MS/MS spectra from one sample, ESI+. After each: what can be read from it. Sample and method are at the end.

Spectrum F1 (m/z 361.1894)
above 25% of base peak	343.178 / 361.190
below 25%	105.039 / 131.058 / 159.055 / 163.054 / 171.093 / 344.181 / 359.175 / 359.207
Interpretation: Best ion formula, uncertain: C21H26N2NaO2+. Confidence 0.51. Elutes at 95 s.
Annotated peaks: m/z 159.055 C9H7N2O+; m/z 163.054 C13H7+; m/z 171.093 C11H11N2+; m/z 343.178 C21H24N2NaO+ (loss of H2O); m/z 361.190 C21H26N2NaO2+ (precursor)

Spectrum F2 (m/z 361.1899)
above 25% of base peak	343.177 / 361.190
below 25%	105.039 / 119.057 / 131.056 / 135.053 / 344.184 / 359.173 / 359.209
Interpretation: Best ion formula, uncertain: C21H26N2NaO2+. Confidence 0.51. Elutes at 97 s.
Annotated peaks: m/z 119.057 C5H8N2Na+; m/z 135.053 C5H8N2NaO+; m/z 343.177 C21H24N2NaO+ (loss of H2O); m/z 361.190 C21H26N2NaO2+ (precursor)

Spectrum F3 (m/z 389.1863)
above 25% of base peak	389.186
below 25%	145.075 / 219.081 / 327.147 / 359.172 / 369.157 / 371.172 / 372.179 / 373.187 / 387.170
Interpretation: No confident match or formula. Elutes at 97 s.

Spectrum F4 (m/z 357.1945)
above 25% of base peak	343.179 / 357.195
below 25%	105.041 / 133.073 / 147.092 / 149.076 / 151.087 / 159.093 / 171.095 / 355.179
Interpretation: Tentative formulas, best first: C17H30N2O4P+ (50% of fragment height). Low-mass fragments fit 151.087 C8H11N2O+. Elutes at 97 s.

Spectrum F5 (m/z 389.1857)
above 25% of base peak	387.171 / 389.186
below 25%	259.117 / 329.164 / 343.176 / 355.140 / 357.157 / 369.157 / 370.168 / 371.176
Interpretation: Tentative formulas, best first: C24H25N2O3+ (56% of fragment height). Elutes at 99 s.

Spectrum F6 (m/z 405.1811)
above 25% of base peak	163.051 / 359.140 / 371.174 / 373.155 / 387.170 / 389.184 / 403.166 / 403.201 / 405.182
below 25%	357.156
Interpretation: Neutral losses: H2O to 387.170, CH4O to 373.155, C2H6O to 359.140. Elutes at 99 s.

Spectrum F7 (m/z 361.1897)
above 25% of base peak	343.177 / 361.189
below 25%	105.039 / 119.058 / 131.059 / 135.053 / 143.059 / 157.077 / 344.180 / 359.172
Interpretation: Best ion formula, uncertain: C21H26N2NaO2+. Confidence 0.51. Elutes at 100 s.
Annotated peaks: m/z 119.058 C5H8N2Na+; m/z 135.053 C5H8N2NaO+; m/z 143.059 C7H8N2Na+; m/z 157.077 C10H9N2+; m/z 343.177 C21H24N2NaO+ (loss of H2O); m/z 361.189 C21H26N2NaO2+ (precursor)

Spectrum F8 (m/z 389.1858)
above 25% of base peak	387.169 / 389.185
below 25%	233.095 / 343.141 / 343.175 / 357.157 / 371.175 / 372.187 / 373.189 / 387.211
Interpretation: Tentative formulas, best first: C16H29N4O5S+ (46% of fragment height). Neutral losses: H2O to 371.175. Elutes at 100 s.

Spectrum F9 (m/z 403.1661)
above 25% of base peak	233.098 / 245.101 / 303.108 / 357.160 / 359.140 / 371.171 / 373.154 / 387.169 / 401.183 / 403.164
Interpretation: Neutral losses: CH2O to 373.154, CH2O2 to 357.160. Elutes at 101 s.

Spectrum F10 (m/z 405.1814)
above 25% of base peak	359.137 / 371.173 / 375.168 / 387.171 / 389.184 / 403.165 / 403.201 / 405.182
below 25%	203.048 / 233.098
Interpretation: Best ion formula, uncertain: C24H25N2O4+. Elutes at 102 s.

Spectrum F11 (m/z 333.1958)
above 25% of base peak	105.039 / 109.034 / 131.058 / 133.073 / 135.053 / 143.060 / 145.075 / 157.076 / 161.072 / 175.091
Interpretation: Low-mass fragments fit 157.076 C10H9N2+, 143.060 C9H7N2+. Elutes at 102 s.

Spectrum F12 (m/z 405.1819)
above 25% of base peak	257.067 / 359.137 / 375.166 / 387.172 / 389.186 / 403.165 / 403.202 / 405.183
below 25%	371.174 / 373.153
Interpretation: Best ion formula, uncertain: C24H25N2O4+. Elutes at 103 s.

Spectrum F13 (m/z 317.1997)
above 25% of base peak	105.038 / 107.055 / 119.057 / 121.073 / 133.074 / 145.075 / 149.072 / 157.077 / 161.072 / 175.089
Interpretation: No annotation. Elutes at 105 s.

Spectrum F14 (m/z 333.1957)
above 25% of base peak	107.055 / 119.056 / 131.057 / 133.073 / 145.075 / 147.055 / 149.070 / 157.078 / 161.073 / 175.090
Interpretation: Low-mass fragments fit 149.070 C8H9N2O+. Elutes at 105 s.

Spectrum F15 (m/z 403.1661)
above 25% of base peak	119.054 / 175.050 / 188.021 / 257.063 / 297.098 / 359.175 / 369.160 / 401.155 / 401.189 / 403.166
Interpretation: Neutral losses: CO2 to 359.175. Elutes at 108 s.

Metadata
Organism or sample type: Lobophytum sp.
Instrument: maXis
Material: soft coral extract
Project: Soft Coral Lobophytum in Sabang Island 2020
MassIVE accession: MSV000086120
